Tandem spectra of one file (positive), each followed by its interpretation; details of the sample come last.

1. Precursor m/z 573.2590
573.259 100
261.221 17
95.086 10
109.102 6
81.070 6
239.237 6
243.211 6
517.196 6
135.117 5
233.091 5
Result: Ion C29H43NaO8P+, likely [M+Na]+ of C29H43O8P; structure open. This ion alone may not settle the call. Confidence 0.85. Observed at 8.1 min.
Fragment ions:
81.070 C6H9+
95.086 C7H11+
109.102 C8H13+
135.117 C10H15+
233.091 C8H19NaO4P+
239.237 C16H31O+
243.211 C18H27+
261.221 C18H29O+
517.196 C25H35NaO8P+ (C4H8 lost)
573.259 precursor

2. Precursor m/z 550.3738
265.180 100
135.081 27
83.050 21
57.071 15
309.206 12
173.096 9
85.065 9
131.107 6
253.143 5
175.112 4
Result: Tentatively CCCCOCCOCC(O)COc1ccc(C(C)(C)c2ccc(OCC(O)COCCCC)cc2)cc1 (C31H48O7, [M+NH4]+). Class: Benzene and substituted derivatives. Confidence 0.63. Observed at 8.4 min.
Fragment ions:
57.071 C4H9+
83.050 C5H7O+
85.065 C5H9O+
131.107 C7H15O2+
135.081 C9H11O+
173.096 C12H13O+
253.143 C14H21O4+
265.180 C16H25O3+
309.206 C18H29O4+
Possible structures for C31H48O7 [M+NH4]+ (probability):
CCCCOCCOCC(O)COc1ccc(C(C)(C)c2ccc(OCC(O)COCCCC)cc2)cc1 (63%)
CC(C)COCCOCC(O)COc1ccc(C(C)(C)c2ccc(OCC(O)COCC(C)C)cc2)cc1 (in silico) (3%)
other (34%)

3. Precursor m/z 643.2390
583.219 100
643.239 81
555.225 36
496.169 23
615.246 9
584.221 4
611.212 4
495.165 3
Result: Ion C34H35N4O9+, likely [M+H]+ of C34H34N4O9; structure open. Confidence 0.83. Observed at 8.2 min.
Fragment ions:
555.225 C31H31N4O6+ (C3H4O3 lost)
583.219 C32H31N4O7+ (C2H4O2 lost)
615.246 C33H35N4O8+ (CO lost)
643.239 precursor

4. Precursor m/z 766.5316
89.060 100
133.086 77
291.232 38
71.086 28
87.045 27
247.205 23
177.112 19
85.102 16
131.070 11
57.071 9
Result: [M+NH4]+ of C39H72O13; a weak lead is CCCCCCCCCc1ccc(OCCOCCOCCOCCOCCOCCOCCOCCOCCOCCOCCOCCO)cc1 or something close to it. Confidence 0.52. Observed at 8.5 min.
Fragment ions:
57.071 C4H9+
71.086 C5H11+
85.102 C6H13+
87.045 C4H7O2+
89.060 C4H9O2+
131.070 C6H11O3+
133.086 C6H13O3+
177.112 C8H17O4+
247.205 C17H27O+
291.232 C19H31O2+
Possible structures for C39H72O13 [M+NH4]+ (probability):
CCCCCCCCCc1ccc(OCCOCCOCCOCCOCCOCCOCCOCCOCCOCCOCCOCCO)cc1 (33%)
CCCCCCC(C)(C)c1ccc(OCCOCCOCCOCCOCCOCCOCCOCCOCCOCCOCCOCCO)cc1 (4%)
other (63%)

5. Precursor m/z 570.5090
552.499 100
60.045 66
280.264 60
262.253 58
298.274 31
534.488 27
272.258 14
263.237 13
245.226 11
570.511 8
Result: Ion C34H68NO5+, likely [M+H]+ of C34H67NO5; structure open. Confidence 1.00. Observed at 8.4 min.
Fragment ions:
60.045 C2H6NO+
245.226 C18H29+
262.253 C18H32N+
263.237 C18H31O+
272.258 C16H34NO2+
280.264 C18H34NO+
298.274 C18H36NO2+
534.488 C34H64NO3+ (2 H2O lost)
552.499 C34H66NO4+ (H2O lost)
570.511 precursor

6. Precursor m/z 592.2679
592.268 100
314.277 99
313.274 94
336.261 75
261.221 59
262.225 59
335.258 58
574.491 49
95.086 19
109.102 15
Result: Small ions: 109.102 C8H13+, 95.086 C7H11+. Observed at 8.3 min.

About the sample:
Species: Euthamia graminifolia
Instrument: Orbitrap Fusion
This injection: material: leaf; setting: botanical garden, adult live plants
Project: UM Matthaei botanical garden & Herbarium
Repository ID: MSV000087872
